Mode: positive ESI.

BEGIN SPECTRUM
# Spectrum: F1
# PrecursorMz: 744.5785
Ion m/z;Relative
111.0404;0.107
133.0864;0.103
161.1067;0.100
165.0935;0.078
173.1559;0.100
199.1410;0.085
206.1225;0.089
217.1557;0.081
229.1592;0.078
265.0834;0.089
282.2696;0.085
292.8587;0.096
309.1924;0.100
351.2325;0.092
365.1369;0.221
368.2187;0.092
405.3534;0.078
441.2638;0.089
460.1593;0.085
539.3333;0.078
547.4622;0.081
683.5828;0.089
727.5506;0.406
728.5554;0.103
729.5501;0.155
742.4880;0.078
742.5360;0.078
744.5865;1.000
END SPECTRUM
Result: The ion is C38H82NO12+. A better scan would help confirm this. Elutes at 7.9 min.

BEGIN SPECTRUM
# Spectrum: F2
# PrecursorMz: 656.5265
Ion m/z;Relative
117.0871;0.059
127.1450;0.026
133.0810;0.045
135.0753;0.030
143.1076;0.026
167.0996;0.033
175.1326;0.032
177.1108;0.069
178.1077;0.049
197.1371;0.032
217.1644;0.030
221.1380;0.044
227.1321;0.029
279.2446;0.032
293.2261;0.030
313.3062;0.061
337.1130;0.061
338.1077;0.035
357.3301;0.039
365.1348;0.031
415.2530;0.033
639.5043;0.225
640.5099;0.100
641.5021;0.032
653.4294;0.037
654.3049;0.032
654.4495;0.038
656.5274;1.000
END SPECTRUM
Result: Ion formula probably C34H74NO10+. A better scan would help confirm this. Elutes at 7.9 min.

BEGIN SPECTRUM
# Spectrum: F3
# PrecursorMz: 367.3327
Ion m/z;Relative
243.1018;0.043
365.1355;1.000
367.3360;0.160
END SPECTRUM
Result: Ion formula probably C27H43+. A better scan would help confirm this. Much of the strong signal is not assigned to this ion. Elutes at 8.0 min.

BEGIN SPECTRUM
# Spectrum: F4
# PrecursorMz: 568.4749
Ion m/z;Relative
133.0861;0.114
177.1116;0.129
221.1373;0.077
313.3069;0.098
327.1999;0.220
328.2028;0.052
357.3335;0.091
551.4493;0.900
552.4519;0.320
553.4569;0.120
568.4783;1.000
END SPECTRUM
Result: Tentatively CCCCCCCCCCCCCCCCOCCOCCOCCOCCOCCOCCOCCO or a related isomer (C30H62O8, [M+NH4]+). Class: Organooxygen compounds. Elutes at 8.0 min.
Ranked candidates for C30H62O8 [M+NH4]+: 51% CCCCCCCCCCCCCCCCOCCOCCOCCOCCOCCOCCOCCO | 4% CCCCCCCCC(CCCCCC)COCCOCCOCCOCCOCCOCCOCCO | 45% something else
Peak assignments: 568.4783 precursor | 551.4493 C30H63O8+ | 327.1999 C14H31O8+

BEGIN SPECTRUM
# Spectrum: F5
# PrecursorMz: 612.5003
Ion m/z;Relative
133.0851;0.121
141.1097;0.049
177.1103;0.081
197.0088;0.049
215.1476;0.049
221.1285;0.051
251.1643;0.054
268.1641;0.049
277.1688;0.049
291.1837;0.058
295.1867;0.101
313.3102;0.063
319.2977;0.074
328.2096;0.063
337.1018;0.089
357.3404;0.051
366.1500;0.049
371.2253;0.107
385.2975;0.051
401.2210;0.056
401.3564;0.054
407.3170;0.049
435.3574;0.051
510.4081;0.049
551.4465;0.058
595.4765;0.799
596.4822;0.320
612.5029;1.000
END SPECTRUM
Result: Ion C32H70NO9+, likely [M+NH4]+ of C32H66O9; structure open. A better scan would help confirm this. Elutes at 8.0 min.
Ranked candidates for C32H66O9 [M+NH4]+: 37% CCCCCCCCCCCCCCCCOCCOCCOCCOCCOCCOCCOCCOCCO | 63% something else
Peak assignments: 612.5029 precursor | 595.4765 C32H67O9+ | 551.4465 C30H63O8+ | 510.4081 C30H56NO5+ | 371.2253 C16H35O9+ | 328.2096 C17H30NO5+ | 319.2977 C22H39O+ | 313.3102 C20H41O2+ | 295.1867 C17H27O4+ | 251.1643 C15H23O3+

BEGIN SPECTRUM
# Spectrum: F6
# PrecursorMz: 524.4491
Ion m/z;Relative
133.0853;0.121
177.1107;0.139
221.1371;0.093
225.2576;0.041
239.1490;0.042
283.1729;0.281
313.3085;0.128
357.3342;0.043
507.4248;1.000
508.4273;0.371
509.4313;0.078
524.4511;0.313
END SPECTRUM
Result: Ion formula probably C28H62NO7+. A better scan would help confirm this. Elutes at 8.0 min.
Ranked candidates for C28H58O7 [M+NH4]+: 33% CCCCCCCCCCCCCCCCOCCOCCOCCOCCOCCOCCO | 67% something else
Peak assignments: 524.4511 precursor | 507.4248 C28H59O7+ | 283.1729 C12H27O7+ | 239.1490 C10H23O6+ | 225.2576 C16H33+

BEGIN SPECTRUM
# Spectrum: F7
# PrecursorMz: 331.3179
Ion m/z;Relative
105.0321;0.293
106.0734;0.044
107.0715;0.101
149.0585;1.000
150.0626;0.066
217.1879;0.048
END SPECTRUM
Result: Ion formula probably C20H43O3+. A better scan would help confirm this. Elutes at 8.1 min.

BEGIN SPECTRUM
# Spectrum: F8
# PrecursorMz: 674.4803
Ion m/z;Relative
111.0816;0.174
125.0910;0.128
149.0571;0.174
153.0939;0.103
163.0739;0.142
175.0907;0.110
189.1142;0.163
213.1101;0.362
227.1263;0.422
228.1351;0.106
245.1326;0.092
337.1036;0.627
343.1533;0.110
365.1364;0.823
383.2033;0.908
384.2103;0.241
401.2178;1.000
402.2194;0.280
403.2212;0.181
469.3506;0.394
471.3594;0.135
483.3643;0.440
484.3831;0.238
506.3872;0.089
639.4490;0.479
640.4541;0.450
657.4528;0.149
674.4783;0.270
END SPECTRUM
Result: Ion formula probably C36H68NO10+. Elutes at 8.1 min.
Peak assignments: 674.4783 precursor | 657.4528 C36H65O10+ | 639.4490 C36H63O9+ | 483.3643 C28H51O6+ | 469.3506 C27H49O6+ | 401.2178 C20H33O8+ | 343.1533 C20H23O5+ | 245.1326 C19H17+ | 228.1351 C15H18NO+ | 227.1263 C12H19O4+ | 213.1101 C11H17O4+ | 163.0739 C10H11O2+ | 149.0571 C9H9O2+ | 111.0816 C7H11O+

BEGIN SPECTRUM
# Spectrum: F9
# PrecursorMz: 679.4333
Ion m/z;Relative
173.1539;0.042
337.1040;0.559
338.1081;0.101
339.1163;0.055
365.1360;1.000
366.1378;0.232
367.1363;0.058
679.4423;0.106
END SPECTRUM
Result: The ion is C36H64NaO10+. Another ion of the same compound would help confirm this. Elutes at 8.1 min.

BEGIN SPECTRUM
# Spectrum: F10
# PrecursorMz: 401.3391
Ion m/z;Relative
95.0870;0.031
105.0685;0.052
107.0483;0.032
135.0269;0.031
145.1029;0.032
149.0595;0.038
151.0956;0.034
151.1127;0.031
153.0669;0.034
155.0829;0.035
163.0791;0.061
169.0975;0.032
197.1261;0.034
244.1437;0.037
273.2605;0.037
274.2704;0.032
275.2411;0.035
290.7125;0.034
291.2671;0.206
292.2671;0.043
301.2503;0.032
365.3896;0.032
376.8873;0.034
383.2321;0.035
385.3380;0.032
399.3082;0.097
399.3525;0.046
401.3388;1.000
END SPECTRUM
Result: Ion formula probably C27H45O2+. Elutes at 8.2 min.

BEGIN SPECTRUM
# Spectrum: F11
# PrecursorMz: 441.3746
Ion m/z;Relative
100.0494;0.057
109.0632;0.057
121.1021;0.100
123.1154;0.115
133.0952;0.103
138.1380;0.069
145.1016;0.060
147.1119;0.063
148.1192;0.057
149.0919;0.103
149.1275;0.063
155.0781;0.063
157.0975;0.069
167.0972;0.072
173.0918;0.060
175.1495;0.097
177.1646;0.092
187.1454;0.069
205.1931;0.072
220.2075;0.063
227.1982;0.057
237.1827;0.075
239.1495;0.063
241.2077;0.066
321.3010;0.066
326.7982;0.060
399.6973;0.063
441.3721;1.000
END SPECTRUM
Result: Ion formula probably C30H49O2+. Elutes at 8.2 min.

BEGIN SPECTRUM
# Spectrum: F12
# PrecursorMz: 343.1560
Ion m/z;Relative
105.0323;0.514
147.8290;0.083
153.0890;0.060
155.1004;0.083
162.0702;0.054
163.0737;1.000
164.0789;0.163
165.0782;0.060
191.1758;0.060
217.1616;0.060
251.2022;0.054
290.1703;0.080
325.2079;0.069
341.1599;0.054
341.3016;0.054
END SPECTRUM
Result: Tentatively Di(propylene glycol) dibenzoate, CC(COCC(C)OC(=O)c1ccccc1)OC(=O)c1ccccc1 or a related isomer (C20H22O5, [M+H]+). A better scan would help confirm this. Elutes at 8.2 min.
Ranked candidates for C20H22O5 [M+H]+: 42% Di(propylene glycol) dibenzoate, CC(COCC(C)OC(=O)c1ccccc1)OC(=O)c1ccccc1 | 11% 3-(3-benzoyloxypropoxy)propyl benzoate, O=C(OCCCOCCCOC(=O)c1ccccc1)c1ccccc1 | 8% 2-(2-benzoyloxypropoxy)propyl benzoate, CC(COC(=O)c1ccccc1)OCC(C)OC(=O)c1ccccc1 | 39% something else
Peak assignments: 163.0737 C10H11O2+ | 153.0890 C9H13O2+ | 105.0323 C7H5O+

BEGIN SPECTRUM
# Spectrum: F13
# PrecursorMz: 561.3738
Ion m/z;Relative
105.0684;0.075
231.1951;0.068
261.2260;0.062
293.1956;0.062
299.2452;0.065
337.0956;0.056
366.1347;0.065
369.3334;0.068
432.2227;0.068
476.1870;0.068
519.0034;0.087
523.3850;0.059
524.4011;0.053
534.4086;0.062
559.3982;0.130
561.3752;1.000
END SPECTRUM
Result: Ion formula probably C31H54NaO7+. Another ion of the same compound would help confirm this. Elutes at 8.2 min.

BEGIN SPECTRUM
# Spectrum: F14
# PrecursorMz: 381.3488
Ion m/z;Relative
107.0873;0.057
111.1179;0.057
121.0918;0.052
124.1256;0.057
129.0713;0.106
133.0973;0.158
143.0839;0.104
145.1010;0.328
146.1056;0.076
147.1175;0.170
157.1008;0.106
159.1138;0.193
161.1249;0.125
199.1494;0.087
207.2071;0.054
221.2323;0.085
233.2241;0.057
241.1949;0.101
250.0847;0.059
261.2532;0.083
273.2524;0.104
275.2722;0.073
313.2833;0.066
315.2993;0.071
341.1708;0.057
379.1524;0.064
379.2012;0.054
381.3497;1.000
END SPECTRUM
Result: Ion formula probably C28H45+. A better scan would help confirm this. Elutes at 8.2 min.

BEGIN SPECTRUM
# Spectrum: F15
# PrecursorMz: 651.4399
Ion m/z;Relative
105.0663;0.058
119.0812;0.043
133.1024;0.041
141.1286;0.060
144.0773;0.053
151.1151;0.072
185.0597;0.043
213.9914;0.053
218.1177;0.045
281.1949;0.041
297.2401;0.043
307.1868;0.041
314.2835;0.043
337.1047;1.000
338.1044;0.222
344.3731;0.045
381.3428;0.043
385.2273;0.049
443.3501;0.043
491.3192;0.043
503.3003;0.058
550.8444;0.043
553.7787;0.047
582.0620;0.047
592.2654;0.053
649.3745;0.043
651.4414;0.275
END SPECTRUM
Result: Ion formula probably C29H67N2O11S+. Another ion of the same compound would help confirm this. Elutes at 8.2 min.

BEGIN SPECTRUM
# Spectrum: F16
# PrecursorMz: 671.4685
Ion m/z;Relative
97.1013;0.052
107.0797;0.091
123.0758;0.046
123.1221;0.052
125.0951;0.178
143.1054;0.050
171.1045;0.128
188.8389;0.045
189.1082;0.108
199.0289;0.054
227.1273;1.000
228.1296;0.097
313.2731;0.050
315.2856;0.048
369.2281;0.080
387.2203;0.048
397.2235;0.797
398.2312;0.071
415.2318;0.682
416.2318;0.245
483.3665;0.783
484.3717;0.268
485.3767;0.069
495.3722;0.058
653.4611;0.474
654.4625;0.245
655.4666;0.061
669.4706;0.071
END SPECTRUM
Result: Ion formula probably C37H67O10+. Elutes at 8.3 min.
Peak assignments: 653.4611 C37H65O9+ | 483.3665 C28H51O6+ | 415.2318 C21H35O8+ | 397.2235 C21H33O7+ | 387.2203 C16H35O10+ | 369.2281 C20H33O6+ | 315.2856 C19H39O3+ | 313.2731 C19H37O3+ | 227.1273 C12H19O4+ | 143.1054 C8H15O2+ | 125.0951 C8H13O+ | 97.1013 C7H13+

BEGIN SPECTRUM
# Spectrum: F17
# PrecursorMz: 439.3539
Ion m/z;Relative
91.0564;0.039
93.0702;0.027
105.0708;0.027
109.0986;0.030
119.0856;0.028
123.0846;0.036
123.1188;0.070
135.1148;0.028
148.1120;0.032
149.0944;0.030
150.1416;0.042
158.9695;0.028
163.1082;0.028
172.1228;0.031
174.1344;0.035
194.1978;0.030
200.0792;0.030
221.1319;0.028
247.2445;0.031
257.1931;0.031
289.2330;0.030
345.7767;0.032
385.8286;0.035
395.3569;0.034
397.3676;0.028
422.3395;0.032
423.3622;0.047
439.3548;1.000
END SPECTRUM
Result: Ion formula probably C30H47O2+. A better scan would help confirm this. Elutes at 8.3 min.

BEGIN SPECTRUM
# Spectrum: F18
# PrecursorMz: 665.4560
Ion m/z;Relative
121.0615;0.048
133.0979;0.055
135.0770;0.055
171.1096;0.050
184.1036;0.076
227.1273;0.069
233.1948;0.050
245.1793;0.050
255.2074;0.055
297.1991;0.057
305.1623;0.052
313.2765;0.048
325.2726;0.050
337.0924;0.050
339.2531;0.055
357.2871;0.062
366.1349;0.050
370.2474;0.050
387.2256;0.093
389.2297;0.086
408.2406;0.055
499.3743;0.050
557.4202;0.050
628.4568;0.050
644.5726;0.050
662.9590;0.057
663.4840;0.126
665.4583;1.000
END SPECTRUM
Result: Ion formula probably C36H66NaO9+. Another ion of the same compound would help confirm this. Elutes at 8.3 min.

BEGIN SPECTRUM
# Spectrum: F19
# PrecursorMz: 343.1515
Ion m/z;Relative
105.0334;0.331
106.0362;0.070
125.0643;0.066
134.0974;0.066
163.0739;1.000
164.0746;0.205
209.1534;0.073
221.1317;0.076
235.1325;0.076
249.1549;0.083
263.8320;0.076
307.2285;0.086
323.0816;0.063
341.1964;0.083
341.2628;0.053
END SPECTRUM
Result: Tentatively Di(propylene glycol) dibenzoate, CC(COCC(C)OC(=O)c1ccccc1)OC(=O)c1ccccc1 or a related isomer (C20H22O5, [M+H]+). A better scan would help confirm this. Elutes at 8.4 min.
Ranked candidates for C20H22O5 [M+H]+: 38% Di(propylene glycol) dibenzoate, CC(COCC(C)OC(=O)c1ccccc1)OC(=O)c1ccccc1 | 9% 3-(3-benzoyloxypropoxy)propyl benzoate, O=C(OCCCOCCCOC(=O)c1ccccc1)c1ccccc1 | 6% 2-(2-benzoyloxypropoxy)propyl benzoate, CC(COC(=O)c1ccccc1)OCC(C)OC(=O)c1ccccc1 | 47% something else
Peak assignments: 235.1325 C14H19O3+ | 221.1317 C17H17+ | 163.0739 C10H11O2+ | 105.0334 C7H5O+

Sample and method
Organism: Homo sapiens
Acquired on: maXis
Study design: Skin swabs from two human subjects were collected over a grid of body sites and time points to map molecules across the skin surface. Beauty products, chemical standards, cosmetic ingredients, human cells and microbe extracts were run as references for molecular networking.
Run details: material: skin swab
Title: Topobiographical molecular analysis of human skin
